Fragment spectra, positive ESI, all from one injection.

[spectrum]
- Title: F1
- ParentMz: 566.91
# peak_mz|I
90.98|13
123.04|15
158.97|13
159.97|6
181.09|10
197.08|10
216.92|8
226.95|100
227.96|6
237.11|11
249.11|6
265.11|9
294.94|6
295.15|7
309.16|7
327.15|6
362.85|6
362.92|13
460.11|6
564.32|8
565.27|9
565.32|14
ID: Reads as inorganic or metal-containing ion. This scan alone may not settle the call. tR 635 s.

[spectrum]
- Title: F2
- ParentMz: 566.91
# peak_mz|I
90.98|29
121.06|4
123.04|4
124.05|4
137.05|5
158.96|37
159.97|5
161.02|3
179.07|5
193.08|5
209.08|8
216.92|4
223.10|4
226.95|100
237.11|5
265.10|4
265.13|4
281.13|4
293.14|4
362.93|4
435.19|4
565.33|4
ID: Reads as inorganic or metal-containing ion. tR 699 s.

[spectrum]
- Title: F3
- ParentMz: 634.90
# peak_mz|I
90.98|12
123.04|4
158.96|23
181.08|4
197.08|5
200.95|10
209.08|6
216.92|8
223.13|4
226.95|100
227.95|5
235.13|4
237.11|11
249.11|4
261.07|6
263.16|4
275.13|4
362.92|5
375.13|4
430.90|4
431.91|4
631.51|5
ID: Reads as inorganic or metal-containing ion. tR 704 s.

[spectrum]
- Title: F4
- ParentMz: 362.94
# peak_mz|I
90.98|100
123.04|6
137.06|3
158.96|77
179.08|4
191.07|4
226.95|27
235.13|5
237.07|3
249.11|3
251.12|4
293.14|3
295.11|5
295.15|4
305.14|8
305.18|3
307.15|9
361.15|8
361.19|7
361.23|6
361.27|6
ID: Reads as inorganic or metal-containing ion. tR 707 s.

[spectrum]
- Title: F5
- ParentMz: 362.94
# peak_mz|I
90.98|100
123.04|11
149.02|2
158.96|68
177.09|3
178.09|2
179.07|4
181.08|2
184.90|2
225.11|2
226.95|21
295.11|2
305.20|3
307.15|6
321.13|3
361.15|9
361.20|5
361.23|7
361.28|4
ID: Reads as inorganic or metal-containing ion. tR 738 s.

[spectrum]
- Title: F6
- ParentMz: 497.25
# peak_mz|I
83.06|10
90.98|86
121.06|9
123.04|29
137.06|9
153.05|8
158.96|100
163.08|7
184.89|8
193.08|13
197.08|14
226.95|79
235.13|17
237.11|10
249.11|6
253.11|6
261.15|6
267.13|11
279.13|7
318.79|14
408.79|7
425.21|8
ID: Reads as magnesium adduct ion (MgC18H39N3O11+). tR 704 s.

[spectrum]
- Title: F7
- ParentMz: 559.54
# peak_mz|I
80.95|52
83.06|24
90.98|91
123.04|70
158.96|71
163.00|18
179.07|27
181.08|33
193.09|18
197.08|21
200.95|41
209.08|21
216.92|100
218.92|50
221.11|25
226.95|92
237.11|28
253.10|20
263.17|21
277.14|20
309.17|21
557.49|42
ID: Reads as inorganic or metal-containing ion. This scan alone may not settle the call. tR 649 s.

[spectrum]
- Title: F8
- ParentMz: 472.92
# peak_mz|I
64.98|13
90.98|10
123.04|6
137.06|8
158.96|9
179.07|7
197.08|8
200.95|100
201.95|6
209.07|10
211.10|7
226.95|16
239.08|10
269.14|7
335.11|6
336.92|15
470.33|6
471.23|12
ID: Reads as inorganic or metal-containing ion. tR 734 s.

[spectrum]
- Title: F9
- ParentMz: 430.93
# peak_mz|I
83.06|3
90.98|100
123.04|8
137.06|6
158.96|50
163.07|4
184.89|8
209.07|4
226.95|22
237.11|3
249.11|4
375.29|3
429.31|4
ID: Reads as inorganic or metal-containing ion. tR 664 s.

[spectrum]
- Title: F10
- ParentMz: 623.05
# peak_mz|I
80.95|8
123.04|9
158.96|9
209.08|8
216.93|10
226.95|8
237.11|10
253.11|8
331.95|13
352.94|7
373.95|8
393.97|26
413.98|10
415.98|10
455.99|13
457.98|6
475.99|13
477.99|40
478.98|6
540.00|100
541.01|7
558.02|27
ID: Reads as inorganic or metal-containing ion. tR 608 s.

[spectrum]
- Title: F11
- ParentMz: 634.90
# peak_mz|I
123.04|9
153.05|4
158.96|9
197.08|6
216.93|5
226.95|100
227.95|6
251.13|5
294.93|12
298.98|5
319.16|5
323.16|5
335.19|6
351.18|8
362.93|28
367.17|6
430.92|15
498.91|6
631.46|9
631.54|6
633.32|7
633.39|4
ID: Reads as inorganic or metal-containing ion. tR 666 s.

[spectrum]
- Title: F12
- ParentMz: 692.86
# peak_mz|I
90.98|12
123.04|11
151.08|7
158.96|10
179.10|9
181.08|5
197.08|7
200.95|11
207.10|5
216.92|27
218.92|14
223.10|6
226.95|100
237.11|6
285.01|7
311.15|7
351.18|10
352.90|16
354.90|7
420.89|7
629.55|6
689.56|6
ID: Reads as inorganic or metal-containing ion. tR 659 s.

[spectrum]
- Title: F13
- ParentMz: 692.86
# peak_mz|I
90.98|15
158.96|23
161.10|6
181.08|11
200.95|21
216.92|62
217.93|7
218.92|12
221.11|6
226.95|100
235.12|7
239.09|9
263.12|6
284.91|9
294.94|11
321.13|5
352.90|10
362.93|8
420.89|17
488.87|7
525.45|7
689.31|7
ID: Reads as inorganic or metal-containing ion. tR 710 s.

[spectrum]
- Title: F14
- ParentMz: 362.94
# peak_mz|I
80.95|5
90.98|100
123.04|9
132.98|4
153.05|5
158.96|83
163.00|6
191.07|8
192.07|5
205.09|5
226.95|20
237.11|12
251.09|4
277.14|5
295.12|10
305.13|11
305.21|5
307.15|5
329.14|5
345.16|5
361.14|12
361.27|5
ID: Reads as inorganic or metal-containing ion. This scan alone may not settle the call. tR 674 s.

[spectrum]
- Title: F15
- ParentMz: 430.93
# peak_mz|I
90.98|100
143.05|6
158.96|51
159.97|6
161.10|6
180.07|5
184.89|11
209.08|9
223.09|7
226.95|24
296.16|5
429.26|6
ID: Reads as inorganic or metal-containing ion. tR 634 s.

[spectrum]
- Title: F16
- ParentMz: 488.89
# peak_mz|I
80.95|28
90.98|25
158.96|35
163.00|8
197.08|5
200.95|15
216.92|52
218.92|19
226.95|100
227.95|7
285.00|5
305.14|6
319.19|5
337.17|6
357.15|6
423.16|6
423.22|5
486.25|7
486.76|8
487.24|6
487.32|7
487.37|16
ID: Reads as inorganic or metal-containing ion. tR 702 s.

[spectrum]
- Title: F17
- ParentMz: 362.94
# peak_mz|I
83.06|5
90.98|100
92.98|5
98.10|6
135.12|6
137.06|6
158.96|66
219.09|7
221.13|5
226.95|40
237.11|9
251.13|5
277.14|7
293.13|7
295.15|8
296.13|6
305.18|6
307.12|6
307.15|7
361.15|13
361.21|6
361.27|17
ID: Reads as inorganic or metal-containing ion. tR 644 s.

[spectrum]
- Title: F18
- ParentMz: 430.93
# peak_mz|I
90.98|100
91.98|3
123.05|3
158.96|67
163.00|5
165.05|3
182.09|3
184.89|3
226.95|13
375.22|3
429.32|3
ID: Reads as inorganic or metal-containing ion. tR 730 s.

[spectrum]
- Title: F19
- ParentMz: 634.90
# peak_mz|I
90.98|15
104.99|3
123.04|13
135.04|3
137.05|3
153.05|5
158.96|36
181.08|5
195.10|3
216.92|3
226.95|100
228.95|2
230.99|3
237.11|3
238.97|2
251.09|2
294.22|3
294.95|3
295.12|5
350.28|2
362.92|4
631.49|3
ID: Reads as inorganic or metal-containing ion. tR 737 s.

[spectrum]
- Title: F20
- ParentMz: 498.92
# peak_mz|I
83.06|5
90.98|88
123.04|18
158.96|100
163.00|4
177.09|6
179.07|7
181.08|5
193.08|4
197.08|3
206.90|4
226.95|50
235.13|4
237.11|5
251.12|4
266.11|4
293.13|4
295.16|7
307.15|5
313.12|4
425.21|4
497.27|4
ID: Reads as inorganic or metal-containing ion. tR 742 s.

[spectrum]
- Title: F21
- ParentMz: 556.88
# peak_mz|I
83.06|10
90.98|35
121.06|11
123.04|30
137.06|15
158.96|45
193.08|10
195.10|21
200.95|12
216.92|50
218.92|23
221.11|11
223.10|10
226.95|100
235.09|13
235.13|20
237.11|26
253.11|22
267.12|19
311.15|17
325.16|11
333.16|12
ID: Reads as inorganic or metal-containing ion. This scan alone may not settle the call. tR 651 s.

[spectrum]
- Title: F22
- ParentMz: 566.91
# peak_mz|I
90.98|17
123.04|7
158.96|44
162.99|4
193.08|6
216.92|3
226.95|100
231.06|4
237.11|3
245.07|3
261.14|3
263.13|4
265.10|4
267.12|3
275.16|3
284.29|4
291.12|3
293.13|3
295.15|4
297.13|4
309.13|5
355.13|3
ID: Reads as inorganic or metal-containing ion. tR 731 s.

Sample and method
Instrument: maXis
Run type: blank
Project: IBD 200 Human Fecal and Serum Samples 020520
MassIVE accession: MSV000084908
